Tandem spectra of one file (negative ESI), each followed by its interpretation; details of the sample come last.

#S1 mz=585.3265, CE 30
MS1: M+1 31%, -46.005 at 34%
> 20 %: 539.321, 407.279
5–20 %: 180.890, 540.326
Ion formula probably C30H49O11-. Eluted at 4.4 min.
Fragment ions: 539.321 = C29H47O9- (CH2O2 lost); 407.279 = C24H39O5- (C6H10O6 lost)

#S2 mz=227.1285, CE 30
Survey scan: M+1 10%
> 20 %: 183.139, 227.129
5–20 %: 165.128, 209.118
A weak lead: FA 12:2;O2, C12H20O4, [M-H]-. Eluted at 4.4 min.
Fragment ions: 227.129 = C12H19O4- precursor; 209.118 = C12H17O3- (H2O lost); 183.139 = C11H19O2- (CO2 lost); 165.128 = C11H17O- (CH2O3 lost)

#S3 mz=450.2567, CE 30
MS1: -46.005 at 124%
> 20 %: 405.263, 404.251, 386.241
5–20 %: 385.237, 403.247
The ion is C25H37O7-. The selected precursor is its M+1 isotope peak. Eluted at 4.5 min.

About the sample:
Organism or sample type: Mus musculus
Acquired on: Thermo Orbitrap Exploris 120
Time: 8 weeks
Dose: 0 mg/kg
Treatment: saline control (gavage)
Material: ileal contents
Strain: C57BL/6J
Extract: 80% methanol-water
Study: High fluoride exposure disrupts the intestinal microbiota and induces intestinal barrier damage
